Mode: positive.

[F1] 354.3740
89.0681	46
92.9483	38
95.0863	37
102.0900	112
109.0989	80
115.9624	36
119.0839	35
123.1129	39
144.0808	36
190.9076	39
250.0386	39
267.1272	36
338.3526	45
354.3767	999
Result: Fragments with one fitting formula: 144.0808 C10H10N+. Retention 9.1 min.

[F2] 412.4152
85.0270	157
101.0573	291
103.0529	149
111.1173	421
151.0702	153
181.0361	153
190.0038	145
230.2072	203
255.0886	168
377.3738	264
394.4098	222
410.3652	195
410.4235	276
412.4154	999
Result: Ion formula probably C26H54NO2+. Retention 9.5 min.

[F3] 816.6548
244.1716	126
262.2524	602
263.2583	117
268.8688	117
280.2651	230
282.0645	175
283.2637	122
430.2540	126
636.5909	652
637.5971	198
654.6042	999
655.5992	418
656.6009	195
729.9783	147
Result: Mass differences fit C6H10O5 to 654.6042, C6H12O6 to 636.5909. Fragment formulas: 654.6042 C40H80NO5+, 636.5909 C40H78NO4+, 283.2637 C18H35O2+, 262.2524 C18H32N+. A weak lead: HexCer 40:1;O4, C46H89NO10, [M+H]+. Confidence 0.52. Retention 9.7 min.

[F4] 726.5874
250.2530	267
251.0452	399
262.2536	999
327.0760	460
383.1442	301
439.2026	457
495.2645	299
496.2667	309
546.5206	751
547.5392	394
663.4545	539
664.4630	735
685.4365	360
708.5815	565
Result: Fragment formulas: 262.2536 C18H32N+, 250.2530 C17H32N+. Ion C42H80NO8+, likely [M+H]+ of C42H79NO8; structure open. Retention 9.2 min.

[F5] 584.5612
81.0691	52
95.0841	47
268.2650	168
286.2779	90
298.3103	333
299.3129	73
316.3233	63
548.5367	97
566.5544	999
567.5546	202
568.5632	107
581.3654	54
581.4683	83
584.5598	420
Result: Ion formula C36H74NO4+; adduct and structure open. This scan alone may not settle the call. Retention 9.9 min.

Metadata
Organism or sample type: Homo sapiens
Instrument: maXis
Clinical group: born by C-section
Material: stool
Extract: 90% EtOH
Treatment: antibiotic use within <6 months
Dataset: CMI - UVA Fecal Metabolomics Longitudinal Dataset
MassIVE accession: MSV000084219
